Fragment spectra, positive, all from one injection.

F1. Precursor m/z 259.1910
[147.0653, 59][C6H11O4+] [129.0548, 100][C6H9O3+] [111.0446, 51][C6H7O2+] [101.0603, 34][C5H9O2+] [83.0500, 9][C5H7O+] [77.9436, 6] [71.0863, 19][C5H11+] [59.0500, 8][C3H7O+] [57.0708, 14][C4H9+] [55.0551, 20][C4H7+]
Assignment: Likely Mono(2-ethylhexyl) adipate, CCCCC(CC)COC(=O)CCCCC(=O)O or a close isomer (C14H26O4, [M+H]+). Class: Fatty Acyls. (p = 0.82). Retention time: 2.9 min.
Candidates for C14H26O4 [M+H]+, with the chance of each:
  Mono(2-ethylhexyl) adipate, CCCCC(CC)COC(=O)CCCCC(=O)O 0.40
  Diisobutyl adipate, CC(C)COC(=O)CCCCC(=O)OCC(C)C 0.04
  none of these 0.56

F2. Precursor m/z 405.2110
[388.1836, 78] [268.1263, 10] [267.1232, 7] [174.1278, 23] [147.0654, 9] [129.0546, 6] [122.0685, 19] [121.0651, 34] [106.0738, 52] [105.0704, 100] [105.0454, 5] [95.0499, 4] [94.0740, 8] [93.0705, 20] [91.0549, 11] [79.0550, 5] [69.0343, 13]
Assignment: Ion formula C22H30NO6+; adduct and structure open. The selected precursor is its M+1 isotope peak. (p = 0.98). Retention time: 3.0 min.

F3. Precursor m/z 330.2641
[312.2068, 70] [295.2264, 96] [277.2163, 100][C18H29O2+] [272.1992, 17] [195.1381, 28] [189.1119, 36][C9H17O4+] [173.1169, 17][C9H17O3+] [139.1119, 17][C9H15O+] [109.1015, 20][C8H13+] [97.1018, 19][C7H13+] [95.0863, 29][C7H11+] [93.0704, 20][C7H9+] [91.0547, 19][C7H7+] [81.0707, 44][C6H9+] [79.0550, 32][C6H7+] [69.0706, 20][C5H9+] [67.0551, 55][C5H7+] [55.0551, 35][C4H7+]
Assignment: Best ion formula, uncertain: C18H36NO4+. (p = 0.84). Retention time: 3.0 min.

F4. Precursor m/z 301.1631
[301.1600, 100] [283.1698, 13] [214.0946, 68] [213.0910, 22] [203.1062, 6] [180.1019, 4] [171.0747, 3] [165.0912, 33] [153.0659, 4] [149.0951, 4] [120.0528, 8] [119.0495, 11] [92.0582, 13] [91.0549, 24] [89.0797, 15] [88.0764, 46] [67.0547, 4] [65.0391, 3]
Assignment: C18H22NO3+; most likely C18H21NO3 as [M+H]+. No structure assigned. The selected precursor is its M+1 isotope peak. (p = 0.84). Retention time: 3.1 min.

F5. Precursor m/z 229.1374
[229.1381, 58][C11H21N2OS+ (precursor)] [165.1275, 4][C11H17O+] [147.1170, 7][C11H15+] [130.0323, 22][C5H8NOS+ from *C(=S)N1CCOCC1] [88.0764, 100][C4H10NO+ from *N1CCOCC1] [86.0066, 11][C3H4NS+] [83.0863, 9][C6H11+ from *C1CCCCC1] [81.0705, 4][C6H9+] [70.0659, 8][C4H8N+] [55.0552, 9][C4H7+]
Assignment: [M+H]+ of C11H20N2OS, probably N-cyclohexylmorpholine-4-carbothioamide, S=C(NC1CCCCC1)N1CCOCC1. (p = 0.73). Retention time: 3.2 min.
Candidates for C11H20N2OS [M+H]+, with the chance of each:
  N-cyclohexylmorpholine-4-carbothioamide, S=C(NC1CCCCC1)N1CCOCC1 0.73
  none of these 0.27

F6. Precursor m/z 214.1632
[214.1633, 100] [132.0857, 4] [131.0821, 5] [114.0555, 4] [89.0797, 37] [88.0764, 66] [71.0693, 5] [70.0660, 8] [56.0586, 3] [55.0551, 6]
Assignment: C11H21N2O2+; most likely C11H20N2O2 as [M+H]+. No structure assigned. Class: Oxazinanes. The selected precursor is its M+1 isotope peak. (p = 0.92). Retention time: 3.2 min.

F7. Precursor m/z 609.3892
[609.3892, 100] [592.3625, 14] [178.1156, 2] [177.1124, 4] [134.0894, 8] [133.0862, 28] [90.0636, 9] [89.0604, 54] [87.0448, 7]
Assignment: [M+NH4]+ of C26H54O14: HO-PEG13-OH, OCCOCCOCCOCCOCCOCCOCCOCCOCCOCCOCCOCCOCCO. Class: Organooxygen compounds. The selected precursor is its M+1 isotope peak. (p = 0.91). Retention time: 3.2 min.

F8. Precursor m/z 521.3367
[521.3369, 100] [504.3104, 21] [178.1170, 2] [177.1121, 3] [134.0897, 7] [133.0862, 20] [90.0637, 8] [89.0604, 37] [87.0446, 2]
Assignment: [M+NH4]+ of C22H46O12, probably undecaethylene glycol, OCCOCCOCCOCCOCCOCCOCCOCCOCCOCCOCCO. Class: Organooxygen compounds. The selected precursor is its M+1 isotope peak. (p = 0.90). Retention time: 3.3 min.

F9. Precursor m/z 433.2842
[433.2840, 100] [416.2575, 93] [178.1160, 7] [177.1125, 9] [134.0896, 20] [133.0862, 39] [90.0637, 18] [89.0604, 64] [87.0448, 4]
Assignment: Ion formula C18H42NO10+; adduct and structure open. The selected precursor is its M+1 isotope peak. Retention time: 3.3 min.

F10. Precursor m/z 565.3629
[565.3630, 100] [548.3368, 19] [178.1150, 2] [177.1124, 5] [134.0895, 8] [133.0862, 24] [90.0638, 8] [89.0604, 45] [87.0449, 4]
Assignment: [M+NH4]+ of C24H50O13: dodecaethylene glycol, OCCOCCOCCOCCOCCOCCOCCOCCOCCOCCOCCOCCO. The selected precursor is its M+1 isotope peak. (p = 0.90). Retention time: 3.3 min.

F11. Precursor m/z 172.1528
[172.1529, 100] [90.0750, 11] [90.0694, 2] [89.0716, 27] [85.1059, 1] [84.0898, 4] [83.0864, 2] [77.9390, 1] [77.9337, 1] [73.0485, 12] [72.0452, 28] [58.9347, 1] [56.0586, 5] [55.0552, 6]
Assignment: C9H19N2O+; most likely C9H18N2O as [M+H]+. No structure assigned. The selected precursor is its M+1 isotope peak. (p = 0.85). Retention time: 3.3 min.

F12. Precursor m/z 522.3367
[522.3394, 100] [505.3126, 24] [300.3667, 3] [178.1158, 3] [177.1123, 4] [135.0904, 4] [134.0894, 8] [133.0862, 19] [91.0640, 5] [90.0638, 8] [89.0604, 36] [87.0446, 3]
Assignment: Mass differences fit NH3 to 505.3126. Low-mass fragments fit 133.0862 C6H13O3+, 89.0604 C4H9O2+, 87.0446 C4H7O2+. Often a marker: 133.0862 (polyethylene glycol unit), 89.0604 (polyethylene glycol unit); isomers are possible. Retention time: 3.4 min.

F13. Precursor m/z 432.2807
[432.2807, 100][C18H42NO10+ (precursor)] [415.2541, 97][C18H39O10+] [177.1124, 14][C8H17O4+ from *CCOCCOCCOCCO] [133.0862, 48][C6H13O3+ from *CCOCCOCCO] [89.0604, 73][C4H9O2+ from *CCOCCO]
Assignment: [M+NH4]+ of C18H38O10, probably Nonaethylene glycol, OCCOCCOCCOCCOCCOCCOCCOCCOCCO. (p = 0.86). Retention time: 3.4 min.
Candidates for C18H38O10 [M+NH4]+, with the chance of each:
  Nonaethylene glycol, OCCOCCOCCOCCOCCOCCOCCOCCOCCO 0.86
  none of these 0.14

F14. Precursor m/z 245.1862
[245.1860, 15][C12H25N2O3+ (precursor)] [132.1022, 5][C6H14NO2+] [86.0971, 100][C5H12N+] [69.0707, 4][C5H9+]
Assignment: Tentatively H-Leu-Ile-OH, CCC(C)C(NC(=O)C(N)CC(C)C)C(=O)O or a related isomer (C12H24N2O3, [M+H]+). (p = 0.52). Retention time: 3.4 min.
Candidates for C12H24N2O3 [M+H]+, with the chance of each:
  Isoleucylisoleucine, CCC(C)C(N)C(=O)NC(C(=O)O)C(C)CC 0.06
  Leucylleucine, CC(C)CC(N)C(=O)NC(CC(C)C)C(=O)O 0.05
  H-Leu-Ile-OH, CCC(C)C(NC(=O)C(N)CC(C)C)C(=O)O 0.05
  H-Ile-Leu-OH, CCC(C)C(N)C(=O)NC(CC(C)C)C(=O)O 0.04
  none of these 0.80

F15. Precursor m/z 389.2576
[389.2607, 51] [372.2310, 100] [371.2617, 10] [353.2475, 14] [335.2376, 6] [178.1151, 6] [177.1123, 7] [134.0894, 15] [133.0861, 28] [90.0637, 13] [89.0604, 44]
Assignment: Ion formula C16H38NO9+; adduct and structure open. The selected precursor is its M+1 isotope peak. Retention time: 3.4 min.

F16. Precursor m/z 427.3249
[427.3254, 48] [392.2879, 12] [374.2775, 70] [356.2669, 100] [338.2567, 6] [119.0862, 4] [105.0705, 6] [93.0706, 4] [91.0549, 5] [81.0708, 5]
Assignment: Ion formula C24H44NO5+; adduct and structure open. The selected precursor is its M+1 isotope peak. Retention time: 3.6 min.

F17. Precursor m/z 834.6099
[834.6100, 7][C48H84NO10+ (precursor)] [817.5836, 51][C48H81O10+] [426.3217, 55][C24H44NO5+] [373.2738, 52][C24H37O3+] [355.2632, 100][C24H35O2+] [337.2526, 6][C24H33O+] [157.1015, 7][C12H13+] [145.1014, 8][C11H13+] [131.0858, 7][C10H11+] [119.0859, 9][C9H11+] [107.0861, 7][C8H11+] [105.0704, 13][C8H9+] [95.0861, 7][C7H11+] [93.0705, 9][C7H9+] [91.0549, 8][C7H7+] [81.0706, 8][C6H9+] [79.0550, 8][C6H7+] [67.0551, 7][C5H7+]
Assignment: [2M+NH4]+ of C24H40O5; best candidate, uncertain: cholic acid, CC(CCC(=O)O)C1CCC2C3C(O)CC4CC(O)CCC4(C)C3CC(O)C12C. This ion alone may not settle the call. (p = 0.52). Retention time: 3.6 min.

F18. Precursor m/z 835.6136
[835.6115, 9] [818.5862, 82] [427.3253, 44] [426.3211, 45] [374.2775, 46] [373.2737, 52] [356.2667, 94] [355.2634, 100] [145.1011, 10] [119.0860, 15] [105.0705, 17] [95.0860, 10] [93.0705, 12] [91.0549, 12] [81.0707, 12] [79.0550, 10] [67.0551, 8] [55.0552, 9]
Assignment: Low-mass fragments fit 145.1011 C11H13+, 119.0860 C9H11+, 105.0705 C8H9+, 95.0860 C7H11+, 93.0705 C7H9+, 91.0549 C7H7+, 81.0707 C6H9+, 79.0550 C6H7+, 67.0551 C5H7+. Retention time: 3.6 min.

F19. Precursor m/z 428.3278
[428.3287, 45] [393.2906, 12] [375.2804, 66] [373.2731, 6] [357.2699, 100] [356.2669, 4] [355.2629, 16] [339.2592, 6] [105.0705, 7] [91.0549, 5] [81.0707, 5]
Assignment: Best ion formula, uncertain: C24H44NO5+. The selected precursor is its M+2 isotope peak. Retention time: 3.7 min.

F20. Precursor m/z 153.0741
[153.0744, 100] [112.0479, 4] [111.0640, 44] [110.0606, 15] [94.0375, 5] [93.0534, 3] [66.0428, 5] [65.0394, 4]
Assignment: Ion formula C8H10NO2+; adduct and structure open. The selected precursor is its M+1 isotope peak. Retention time: 3.9 min.

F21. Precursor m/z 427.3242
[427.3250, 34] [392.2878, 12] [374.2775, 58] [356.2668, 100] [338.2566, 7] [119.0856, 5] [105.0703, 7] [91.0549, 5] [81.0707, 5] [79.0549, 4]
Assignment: Ion formula C24H44NO5+; adduct and structure open. The selected precursor is its M+1 isotope peak. Retention time: 4.0 min.

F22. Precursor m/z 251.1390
[152.0708, 20][C8H10NO2+] [110.0605, 6][C6H8NO+] [100.0763, 100][C5H10NO+] [56.0504, 4][C3H6N+]
Assignment: Best ion formula, uncertain: C13H19N2O3+. This ion alone may not settle the call. (p = 0.84). Retention time: 4.0 min.

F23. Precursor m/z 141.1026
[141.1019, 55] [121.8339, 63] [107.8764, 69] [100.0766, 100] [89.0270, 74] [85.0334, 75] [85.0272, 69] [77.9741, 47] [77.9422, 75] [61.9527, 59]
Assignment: Best ion formula, uncertain: C7H13N2O+. Much of the strong signal is not assigned to this ion. Retention time: 4.0 min.

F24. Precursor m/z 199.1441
[100.0764, 100][C5H10NO+]
Assignment: Ion formula C10H19N2O2+; adduct and structure open. (p = 0.99). Retention time: 4.1 min.

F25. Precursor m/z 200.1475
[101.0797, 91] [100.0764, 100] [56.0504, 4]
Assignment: Ion formula C10H19N2O2+; adduct and structure open. The selected precursor is its M+1 isotope peak. (p = 0.97). Retention time: 4.1 min.

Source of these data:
Sample origin: Homo sapiens
MS platform: Thermo Q Exactive HF hybrid Orbitrap
Study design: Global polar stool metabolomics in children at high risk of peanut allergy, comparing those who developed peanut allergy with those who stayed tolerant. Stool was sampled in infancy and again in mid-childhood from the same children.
Sample: time: infancy; clinical group: not peanut allergic (tolerant); material: feces; chromatography: HILIC; SeQuant ZIC-pHILIC (150 x 2.1 mm,5um); allergic infant: Tolerant infant
Project: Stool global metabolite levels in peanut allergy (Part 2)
